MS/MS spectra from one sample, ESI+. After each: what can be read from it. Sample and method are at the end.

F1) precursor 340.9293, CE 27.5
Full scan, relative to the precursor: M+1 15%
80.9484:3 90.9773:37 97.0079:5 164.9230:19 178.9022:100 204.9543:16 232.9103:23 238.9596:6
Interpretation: Reads as inorganic or metal-containing ion. (p = 0.80). tR 28.4 min.

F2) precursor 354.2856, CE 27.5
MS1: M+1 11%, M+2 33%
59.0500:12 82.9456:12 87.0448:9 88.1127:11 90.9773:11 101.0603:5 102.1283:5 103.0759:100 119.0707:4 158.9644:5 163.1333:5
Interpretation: [M+NH4]+ of C17H36O6; best candidate, uncertain: CCCCOCCOCCOCOCCOCCOCCCC. (p = 0.61). tR 28.4 min.
Peak formulas, by exact mass: 163.1333 C8H19O3+; 119.0707 C5H11O3+; 103.0759 C5H11O2+; 101.0603 C5H9O2+; 87.0448 C4H7O2+; 59.0500 C3H7O+
Structure candidates for C17H36O6 [M+NH4]+, most likely first: CCCCOCCOCCOCOCCOCCOCCCC (0.61); not listed (0.39)

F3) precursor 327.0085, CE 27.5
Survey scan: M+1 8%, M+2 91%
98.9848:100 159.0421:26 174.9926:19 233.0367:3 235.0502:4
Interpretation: Best ion formula, uncertain: C9H19Cl3O4P+. tR 28.4 min.

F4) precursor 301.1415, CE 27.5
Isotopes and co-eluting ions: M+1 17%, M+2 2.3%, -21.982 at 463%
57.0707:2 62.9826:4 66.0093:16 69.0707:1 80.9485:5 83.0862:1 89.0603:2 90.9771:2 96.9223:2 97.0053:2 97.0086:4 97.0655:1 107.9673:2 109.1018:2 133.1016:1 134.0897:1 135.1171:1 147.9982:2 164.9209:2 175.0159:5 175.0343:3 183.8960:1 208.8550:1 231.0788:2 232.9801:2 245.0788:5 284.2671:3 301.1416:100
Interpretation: Best ion formula, uncertain: C16H22NaO4+. A better scan would help confirm this. tR 28.4 min.

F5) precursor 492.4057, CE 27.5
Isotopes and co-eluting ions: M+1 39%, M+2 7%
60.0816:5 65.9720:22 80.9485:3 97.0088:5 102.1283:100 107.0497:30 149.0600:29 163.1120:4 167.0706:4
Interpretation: Best ion formula, uncertain: C30H54NO4+. (p = 0.88). tR 28.4 min.
Peak formulas, by exact mass: 149.0600 C9H9O2+; 107.0497 C7H7O+

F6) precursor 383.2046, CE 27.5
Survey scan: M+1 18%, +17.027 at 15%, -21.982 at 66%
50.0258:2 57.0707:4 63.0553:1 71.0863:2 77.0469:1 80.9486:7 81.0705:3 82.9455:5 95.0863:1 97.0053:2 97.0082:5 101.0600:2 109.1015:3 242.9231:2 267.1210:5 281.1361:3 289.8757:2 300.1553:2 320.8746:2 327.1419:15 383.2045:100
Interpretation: Likely Tributyl citrate, CCCCOC(=O)CC(O)(CC(=O)OCCCC)C(=O)OCCCC (C18H32O7, [M+Na]+). Likely class: Carboxylic acids and derivatives. (p = 0.82). tR 28.4 min.
Peak formulas, by exact mass: 383.2045 C18H32NaO7+ (precursor); 327.1419 C14H24NaO7+; 267.1210 C12H20NaO5+; 109.1015 C8H13+; 101.0600 C5H9O2+ (piece *C(=O)OCCCC); 95.0863 C7H11+; 81.0705 C6H9+; 71.0863 C5H11+; 57.0707 C4H9+ (piece *CCCC)
Structure candidates for C18H32O7 [M+Na]+, most likely first: Tributyl citrate, CCCCOC(=O)CC(O)(CC(=O)OCCCC)C(=O)OCCCC (0.82); tris(2-methylpropyl) 2-hydroxypropane-1,2,3-tricarboxylate, CC(C)COC(=O)CC(O)(CC(=O)OCC(C)C)C(=O)OCC(C)C (0.05); not listed (0.13)

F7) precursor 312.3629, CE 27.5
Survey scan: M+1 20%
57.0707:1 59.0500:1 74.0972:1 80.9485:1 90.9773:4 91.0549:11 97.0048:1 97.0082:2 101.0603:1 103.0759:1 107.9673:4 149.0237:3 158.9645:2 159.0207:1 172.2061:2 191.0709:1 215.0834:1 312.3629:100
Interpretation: Low-mass fragments fit 172.2061 C11H26N+, 103.0759 C5H11O2+, 101.0603 C5H9O2+, 91.0549 C7H7+, 74.0972 C4H12N+, 59.0500 C3H7O+, 57.0707 C4H9+. Commonly read as 91.0549 (benzyl or tropylium), though other structures fit. tR 28.4 min.

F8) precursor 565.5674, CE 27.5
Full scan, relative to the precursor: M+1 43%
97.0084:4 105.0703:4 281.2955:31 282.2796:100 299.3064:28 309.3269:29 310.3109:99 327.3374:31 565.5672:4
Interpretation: [M+H]+ of C36H72N2O2; probably N-[2-(hexadecanoylamino)ethyl]octadecanamide, CCCCCCCCCCCCCCCCCC(=O)NCCNC(=O)CCCCCCCCCCCCCCC or a near isomer. Likely class: Fatty Acyls. (p = 0.73). tR 28.4 min.
Peak formulas, by exact mass: 565.5672 C36H73N2O2+ (precursor); 327.3374 C20H43N2O+; 310.3109 C20H40NO+; 309.3269 C20H41N2+; 299.3064 C18H39N2O+; 282.2796 C18H36NO+; 281.2955 C18H37N2+
Structure candidates for C36H72N2O2 [M+H]+, most likely first: N-[2-(hexadecanoylamino)ethyl]octadecanamide, CCCCCCCCCCCCCCCCCC(=O)NCCNC(=O)CCCCCCCCCCCCCCC (0.73); not listed (0.27)

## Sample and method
Source: Homo sapiens
MS platform: Thermo Q Exactive Orbitrap
Preparation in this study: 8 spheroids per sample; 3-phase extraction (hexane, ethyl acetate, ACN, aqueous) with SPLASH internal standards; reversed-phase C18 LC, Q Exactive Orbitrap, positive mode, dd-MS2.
Run details: strain: TERT-hWA; method: hexane phase; reversed phase C18; positive mode; time: day 12; treatment: adipogenic differentiation cocktail; extract: hexane phase; material: Adipocyte spheroids
Data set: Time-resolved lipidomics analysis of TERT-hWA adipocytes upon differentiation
